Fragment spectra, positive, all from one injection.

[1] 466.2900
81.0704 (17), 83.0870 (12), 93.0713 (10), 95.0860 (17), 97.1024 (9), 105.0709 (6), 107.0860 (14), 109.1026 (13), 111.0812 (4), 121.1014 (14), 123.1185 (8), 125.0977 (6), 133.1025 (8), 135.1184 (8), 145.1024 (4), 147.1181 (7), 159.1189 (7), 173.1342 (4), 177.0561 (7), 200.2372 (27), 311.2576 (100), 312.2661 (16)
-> Ion formula probably C22H45NO7P+. This scan alone may not settle the call. It comes off at 296 s.

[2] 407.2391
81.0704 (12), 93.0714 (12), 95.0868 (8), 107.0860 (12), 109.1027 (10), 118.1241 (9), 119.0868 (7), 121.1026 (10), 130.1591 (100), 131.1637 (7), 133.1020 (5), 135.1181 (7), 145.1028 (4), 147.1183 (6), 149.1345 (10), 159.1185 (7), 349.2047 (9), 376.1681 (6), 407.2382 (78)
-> Fragments with one fitting formula: 135.1181 C10H15+, 130.1591 C8H20N+, 119.0868 C9H11+, 107.0860 C8H11+, 81.0704 C6H9+. It comes off at 297 s.

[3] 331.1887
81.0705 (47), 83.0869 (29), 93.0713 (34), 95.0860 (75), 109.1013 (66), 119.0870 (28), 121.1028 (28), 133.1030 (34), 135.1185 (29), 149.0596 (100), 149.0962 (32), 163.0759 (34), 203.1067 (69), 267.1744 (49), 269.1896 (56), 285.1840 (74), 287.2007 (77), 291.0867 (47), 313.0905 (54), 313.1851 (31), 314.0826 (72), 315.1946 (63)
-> Mass differences fit CO2 to 287.2007, CH2O2 to 285.1840, CH2O2 + H2O to 267.1744. Fragments with one fitting formula: 109.1013 C8H13+, 95.0860 C7H11+, 81.0705 C6H9+. Candidate ion formulas, none certain: C20H27O4+ 0.33. It comes off at 297 s.

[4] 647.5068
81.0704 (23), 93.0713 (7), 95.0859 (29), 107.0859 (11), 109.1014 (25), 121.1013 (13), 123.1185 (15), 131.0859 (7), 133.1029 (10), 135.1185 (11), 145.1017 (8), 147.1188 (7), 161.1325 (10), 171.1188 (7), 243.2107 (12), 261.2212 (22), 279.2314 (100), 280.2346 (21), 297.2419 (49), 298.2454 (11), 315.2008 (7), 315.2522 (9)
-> Fragments with one fitting formula: 121.1013 C9H13+, 109.1014 C8H13+, 107.0859 C8H11+, 95.0859 C7H11+, 81.0704 C6H9+. It comes off at 297 s.

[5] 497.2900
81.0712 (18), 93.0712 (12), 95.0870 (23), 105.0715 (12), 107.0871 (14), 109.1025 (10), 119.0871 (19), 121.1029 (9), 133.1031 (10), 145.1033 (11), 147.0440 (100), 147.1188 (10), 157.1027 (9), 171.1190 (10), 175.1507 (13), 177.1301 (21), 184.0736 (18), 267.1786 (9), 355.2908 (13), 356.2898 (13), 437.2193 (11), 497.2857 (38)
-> Ion formula probably C30H41O6+. This scan alone may not settle the call. It comes off at 297 s.

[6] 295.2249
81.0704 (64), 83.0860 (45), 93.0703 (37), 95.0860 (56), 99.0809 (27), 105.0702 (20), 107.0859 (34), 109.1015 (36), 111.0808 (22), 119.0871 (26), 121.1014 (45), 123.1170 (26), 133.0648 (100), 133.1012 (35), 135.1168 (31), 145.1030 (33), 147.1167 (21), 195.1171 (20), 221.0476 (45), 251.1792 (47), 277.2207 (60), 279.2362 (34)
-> Fragments: 133.0648 C9H9O+, 95.0860 C7H11+, 81.0704 C6H9+. Ion C18H31O3+, likely [M+H]+ of C18H30O3; structure open. It comes off at 299 s.

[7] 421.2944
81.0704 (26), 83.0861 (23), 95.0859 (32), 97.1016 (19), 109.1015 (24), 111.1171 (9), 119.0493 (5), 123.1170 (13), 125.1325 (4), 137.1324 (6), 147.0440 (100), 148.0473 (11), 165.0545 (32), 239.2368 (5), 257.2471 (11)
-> Main product ions: 165.0545 C9H9O3+, 147.0440 C9H7O2+. Tentatively O=C(C=Cc1ccc(O)cc1)OC(CCCCCCO)CCCCCCCCCO or a related isomer (C25H40O5, [M+H]+). It comes off at 299 s.
Chance of each structure for C25H40O5 [M+H]+: O=C(C=Cc1ccc(O)cc1)OC(CCCCCCO)CCCCCCCCCO (32%) | something else (68%)

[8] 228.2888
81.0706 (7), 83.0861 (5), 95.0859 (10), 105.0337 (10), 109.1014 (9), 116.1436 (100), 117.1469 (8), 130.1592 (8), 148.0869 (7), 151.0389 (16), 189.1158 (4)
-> No annotation. It comes off at 300 s.

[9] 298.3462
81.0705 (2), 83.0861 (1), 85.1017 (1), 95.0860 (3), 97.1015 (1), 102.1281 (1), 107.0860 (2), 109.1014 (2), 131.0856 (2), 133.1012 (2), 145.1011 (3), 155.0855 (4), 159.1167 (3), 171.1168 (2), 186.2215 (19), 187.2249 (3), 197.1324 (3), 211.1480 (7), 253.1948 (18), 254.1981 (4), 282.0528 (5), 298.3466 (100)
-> Assigned ions: 186.2215 C12H28N+, 102.1281 C6H16N+. Composition C20H44N+; not identified further. It comes off at 301 s.

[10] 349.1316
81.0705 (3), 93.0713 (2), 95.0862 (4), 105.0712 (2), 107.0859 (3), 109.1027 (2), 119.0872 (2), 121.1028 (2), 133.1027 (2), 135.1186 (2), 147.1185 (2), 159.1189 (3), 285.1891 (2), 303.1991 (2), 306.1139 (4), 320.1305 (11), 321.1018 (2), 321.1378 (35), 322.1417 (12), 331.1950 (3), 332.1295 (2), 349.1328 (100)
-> Mass differences fit CO to 321.1378. Fragments with one fitting formula: 107.0859 C8H11+, 105.0712 C8H9+, 95.0862 C7H11+, 81.0705 C6H9+. It comes off at 301 s.

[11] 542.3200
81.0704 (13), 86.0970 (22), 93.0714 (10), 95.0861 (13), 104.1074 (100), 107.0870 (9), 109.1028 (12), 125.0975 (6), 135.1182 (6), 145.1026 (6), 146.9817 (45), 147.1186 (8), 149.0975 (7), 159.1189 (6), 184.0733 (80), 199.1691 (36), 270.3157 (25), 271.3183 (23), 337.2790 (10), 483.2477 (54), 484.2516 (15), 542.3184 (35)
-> Mass differences fit C3H9N to 483.2477. Main product ions: 483.2477 C23H41NaO7P+, 199.1691 C12H23O2+, 146.9817 C2H5NaO4P+, 104.1074 C5H14NO+. Tentatively the lipid LPC 18:2 (C26H50NO7P, [M+Na]+). It comes off at 302 s.

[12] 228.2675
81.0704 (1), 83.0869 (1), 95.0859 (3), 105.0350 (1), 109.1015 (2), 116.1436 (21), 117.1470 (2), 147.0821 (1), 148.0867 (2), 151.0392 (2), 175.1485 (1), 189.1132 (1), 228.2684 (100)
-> Composition C15H34N+; not identified further. This scan alone may not settle the call. It comes off at 302 s.

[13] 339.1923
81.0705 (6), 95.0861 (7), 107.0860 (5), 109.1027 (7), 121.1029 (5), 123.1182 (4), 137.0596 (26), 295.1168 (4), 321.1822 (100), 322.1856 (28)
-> Mass differences fit H2O to 321.1822. Ion C20H28NaO3+, likely [M+Na]+ of C20H28O3; structure open. Another ion of the same compound would help confirm this. It comes off at 303 s.

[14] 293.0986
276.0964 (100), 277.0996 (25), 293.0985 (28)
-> Candidate ion formulas, none certain: C19H17OS+ 0.24. It comes off at 304 s.

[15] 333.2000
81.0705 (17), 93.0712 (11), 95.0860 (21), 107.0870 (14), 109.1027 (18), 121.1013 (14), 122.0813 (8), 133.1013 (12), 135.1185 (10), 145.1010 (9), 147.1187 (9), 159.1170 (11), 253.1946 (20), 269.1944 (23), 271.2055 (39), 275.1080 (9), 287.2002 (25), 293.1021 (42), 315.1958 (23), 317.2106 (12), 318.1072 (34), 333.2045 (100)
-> Fragments with one fitting formula: 159.1170 C12H15+, 133.1013 C10H13+, 121.1013 C9H13+, 95.0860 C7H11+, 81.0705 C6H9+. It comes off at 304 s.

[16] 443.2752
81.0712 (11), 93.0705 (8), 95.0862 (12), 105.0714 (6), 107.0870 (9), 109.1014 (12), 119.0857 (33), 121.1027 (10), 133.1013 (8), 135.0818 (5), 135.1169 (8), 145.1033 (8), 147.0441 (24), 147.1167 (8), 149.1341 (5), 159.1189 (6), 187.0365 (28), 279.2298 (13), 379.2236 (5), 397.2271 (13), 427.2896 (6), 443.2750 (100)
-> Fragments: 279.2298 C16H32NaO2+, 187.0365 C9H8NaO3+, 147.0441 C9H7O2+, 119.0857 C9H11+. Ion C25H40NaO5+, likely [M+Na]+ of C25H40O5; structure open. It comes off at 305 s.

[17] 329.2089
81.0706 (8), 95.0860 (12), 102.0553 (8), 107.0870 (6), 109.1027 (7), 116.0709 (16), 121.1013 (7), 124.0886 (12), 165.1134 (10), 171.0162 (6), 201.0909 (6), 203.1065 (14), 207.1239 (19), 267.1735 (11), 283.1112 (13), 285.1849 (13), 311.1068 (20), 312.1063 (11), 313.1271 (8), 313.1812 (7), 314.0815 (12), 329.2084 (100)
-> Fragments with one fitting formula: 121.1013 C9H13+, 116.0709 C5H10NO2+, 102.0553 C4H8NO2+, 95.0860 C7H11+, 81.0706 C6H9+. It comes off at 306 s.

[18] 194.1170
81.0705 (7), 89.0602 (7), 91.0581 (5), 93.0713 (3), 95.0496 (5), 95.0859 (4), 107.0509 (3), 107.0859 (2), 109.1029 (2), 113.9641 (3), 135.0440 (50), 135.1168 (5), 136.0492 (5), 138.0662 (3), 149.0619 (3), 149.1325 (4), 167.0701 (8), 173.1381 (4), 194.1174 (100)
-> Mass differences fit C3H9N to 135.0440. Composition C11H16NO2+; not identified further. This scan alone may not settle the call. It comes off at 306 s.

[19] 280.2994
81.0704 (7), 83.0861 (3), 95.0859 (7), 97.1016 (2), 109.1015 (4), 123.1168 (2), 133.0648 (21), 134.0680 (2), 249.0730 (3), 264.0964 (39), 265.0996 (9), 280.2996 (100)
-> Fragments: 109.1015 C8H13+, 95.0859 C7H11+, 83.0861 C6H11+, 81.0704 C6H9+. Ion formula probably C19H38N+. It comes off at 307 s.

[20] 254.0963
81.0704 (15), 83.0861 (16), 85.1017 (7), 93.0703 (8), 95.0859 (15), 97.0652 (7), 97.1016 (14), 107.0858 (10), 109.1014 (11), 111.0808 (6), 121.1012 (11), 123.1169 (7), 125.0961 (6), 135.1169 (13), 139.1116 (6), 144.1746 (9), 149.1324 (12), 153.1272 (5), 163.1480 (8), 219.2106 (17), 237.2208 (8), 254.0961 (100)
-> Fragments with one fitting formula: 135.1169 C10H15+, 97.1016 C7H13+, 95.0859 C7H11+, 83.0861 C6H11+, 81.0704 C6H9+. It comes off at 307 s.

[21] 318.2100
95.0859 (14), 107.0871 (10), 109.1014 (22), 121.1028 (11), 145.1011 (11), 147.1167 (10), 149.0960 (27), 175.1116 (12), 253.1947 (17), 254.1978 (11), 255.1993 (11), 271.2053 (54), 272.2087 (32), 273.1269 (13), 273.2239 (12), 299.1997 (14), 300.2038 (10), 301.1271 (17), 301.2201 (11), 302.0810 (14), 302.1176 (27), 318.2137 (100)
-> Fragments with one fitting formula: 109.1014 C8H13+, 95.0859 C7H11+. It comes off at 308 s.

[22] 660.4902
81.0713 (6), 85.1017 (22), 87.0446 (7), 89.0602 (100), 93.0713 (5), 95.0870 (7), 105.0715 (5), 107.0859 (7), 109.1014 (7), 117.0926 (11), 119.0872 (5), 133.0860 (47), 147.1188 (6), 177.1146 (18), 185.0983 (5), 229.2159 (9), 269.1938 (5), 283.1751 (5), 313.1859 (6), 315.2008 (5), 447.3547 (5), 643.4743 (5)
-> Ion formula probably C32H70NO12+. This spectrum alone may not be enough to confirm it. It comes off at 310 s.
Chance of each structure for C32H66O12 [M+NH4]+: CCCCCCCCOCC(C)OCC(C)OCCOCCOCCOCCOCCOCCOCCOCCOCCO (in silico) (10%) | something else (90%)

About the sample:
Species named by the depositors: Homo sapiens
MS platform: Q Exactive
Preparation in this study: Soil swab extracts analysed by LC-MS/MS on a Q Exactive; injection blanks and an extraction blank included.
Time: 6 days since placement
Health: post rupture
Material: soil beneath corpse left hip
Setting: pine forest
Treatment: corpse decomposition
Data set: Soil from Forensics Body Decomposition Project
Tags: Corpse, Swab, Decomposition
